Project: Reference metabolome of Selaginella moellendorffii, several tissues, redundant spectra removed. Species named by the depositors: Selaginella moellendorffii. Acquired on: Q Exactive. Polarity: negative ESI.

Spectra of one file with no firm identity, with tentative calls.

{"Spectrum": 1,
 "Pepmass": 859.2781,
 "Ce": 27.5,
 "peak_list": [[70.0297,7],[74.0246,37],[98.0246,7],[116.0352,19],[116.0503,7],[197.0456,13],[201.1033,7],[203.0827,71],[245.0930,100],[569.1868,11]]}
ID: Small ions: 116.0503 C8H6N-, 116.0352 C4H6NO3-, 98.0246 C4H4NO2-, 74.0246 C2H4NO2-, 70.0297 C3H4NO-. Often a marker: 74.0246 (glycinate); isomers are possible.

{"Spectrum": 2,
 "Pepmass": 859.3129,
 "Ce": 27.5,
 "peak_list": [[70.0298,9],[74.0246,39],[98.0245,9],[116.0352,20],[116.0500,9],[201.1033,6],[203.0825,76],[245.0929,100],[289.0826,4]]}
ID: Small ions: 116.0352 C4H6NO3-, 98.0245 C4H4NO2-, 74.0246 C2H4NO2-, 70.0298 C3H4NO-. Often a marker: 74.0246 (glycinate); isomers are possible.

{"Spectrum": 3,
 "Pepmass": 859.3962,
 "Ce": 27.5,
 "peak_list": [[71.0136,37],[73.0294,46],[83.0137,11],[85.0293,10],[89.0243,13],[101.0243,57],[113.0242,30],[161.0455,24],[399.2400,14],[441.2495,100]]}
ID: Small ions: 113.0242 C5H5O3-, 101.0243 C4H5O3-, 89.0243 C3H5O3-, 73.0294 C3H5O2-, 71.0136 C3H3O2-. Often a marker: 113.0242 (hexuronic acid or hexose fragment); isomers are possible.

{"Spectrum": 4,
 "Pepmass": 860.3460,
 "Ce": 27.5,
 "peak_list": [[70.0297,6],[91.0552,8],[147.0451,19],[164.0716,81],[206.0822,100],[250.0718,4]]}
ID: Small ions: 91.0552 C7H7-, 70.0297 C3H4NO-.

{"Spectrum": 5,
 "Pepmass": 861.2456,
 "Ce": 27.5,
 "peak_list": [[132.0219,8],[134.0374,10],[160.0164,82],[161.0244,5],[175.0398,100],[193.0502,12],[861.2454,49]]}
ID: [M-H]- of C40H46O21; a weak lead is COc1cc(C=CC(=O)OCC2OC(COC(C)=O)(OC3OC(COC(C)=O)C(OC(C)=O)C(OC(C)=O)C3O)C(OC(=O)C=Cc3ccc(O)c(OC)c3)C2O)ccc1O or something close to it. Class: Carboxylic acids and derivatives.

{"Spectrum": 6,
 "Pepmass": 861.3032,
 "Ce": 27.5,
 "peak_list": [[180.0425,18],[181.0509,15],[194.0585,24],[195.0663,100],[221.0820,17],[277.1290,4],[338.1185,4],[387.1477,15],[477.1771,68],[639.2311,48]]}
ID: Fragment formulas: 639.2311 C30H39O15-, 477.1771 C24H29O10-, 221.0820 C12H13O4-, 195.0663 C10H11O4-, 181.0509 C9H9O4-. Tentative composition C38H53O22-.

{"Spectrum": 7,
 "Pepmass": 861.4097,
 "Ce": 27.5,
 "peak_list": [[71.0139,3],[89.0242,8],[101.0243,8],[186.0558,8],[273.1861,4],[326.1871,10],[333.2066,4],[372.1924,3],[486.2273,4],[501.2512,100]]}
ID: Small ions: 101.0243 C4H5O3-, 89.0242 C3H5O3-.

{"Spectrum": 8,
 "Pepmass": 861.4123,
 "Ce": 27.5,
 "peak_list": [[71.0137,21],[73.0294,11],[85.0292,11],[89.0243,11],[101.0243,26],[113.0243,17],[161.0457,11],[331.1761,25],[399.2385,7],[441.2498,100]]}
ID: Tentative composition C41H65O19-.

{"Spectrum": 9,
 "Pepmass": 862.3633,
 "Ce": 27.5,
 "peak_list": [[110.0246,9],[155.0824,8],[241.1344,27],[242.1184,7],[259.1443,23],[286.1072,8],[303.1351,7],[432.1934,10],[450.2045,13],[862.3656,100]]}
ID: Small ions: 110.0246 C5H4NO2-.

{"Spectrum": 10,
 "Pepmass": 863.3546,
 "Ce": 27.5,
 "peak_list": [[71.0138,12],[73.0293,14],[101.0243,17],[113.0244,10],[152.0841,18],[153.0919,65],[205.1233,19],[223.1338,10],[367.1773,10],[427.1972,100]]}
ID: Small ions: 113.0244 C5H5O3-, 101.0243 C4H5O3-, 73.0293 C3H5O2-, 71.0138 C3H3O2-.

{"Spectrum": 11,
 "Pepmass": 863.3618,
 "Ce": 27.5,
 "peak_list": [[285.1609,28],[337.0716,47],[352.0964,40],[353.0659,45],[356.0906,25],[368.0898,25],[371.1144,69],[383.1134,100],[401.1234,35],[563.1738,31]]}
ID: Not annotated.

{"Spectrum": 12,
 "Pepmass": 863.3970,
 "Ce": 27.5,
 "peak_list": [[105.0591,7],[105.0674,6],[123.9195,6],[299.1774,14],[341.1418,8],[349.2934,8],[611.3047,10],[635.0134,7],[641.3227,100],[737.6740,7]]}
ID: Small ions: 105.0674 C3H9N2O2-.

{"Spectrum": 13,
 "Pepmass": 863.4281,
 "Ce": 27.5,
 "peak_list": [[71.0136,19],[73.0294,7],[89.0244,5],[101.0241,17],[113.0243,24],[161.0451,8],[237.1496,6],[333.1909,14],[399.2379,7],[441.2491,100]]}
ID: Tentative composition C41H67O19-.

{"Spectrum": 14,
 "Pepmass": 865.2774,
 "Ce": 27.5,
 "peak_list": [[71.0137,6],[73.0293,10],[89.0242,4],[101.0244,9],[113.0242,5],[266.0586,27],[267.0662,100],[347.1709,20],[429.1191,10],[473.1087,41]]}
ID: Tentative composition C40H49O21-.

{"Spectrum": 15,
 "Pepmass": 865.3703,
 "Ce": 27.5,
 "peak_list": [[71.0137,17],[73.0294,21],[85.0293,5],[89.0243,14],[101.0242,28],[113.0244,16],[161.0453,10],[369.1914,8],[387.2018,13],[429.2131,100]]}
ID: Small ions: 113.0244 C5H5O3-, 101.0242 C4H5O3-, 89.0243 C3H5O3-, 73.0294 C3H5O2-, 71.0137 C3H3O2-. Often a marker: 113.0244 (hexuronic acid or hexose fragment); isomers are possible.
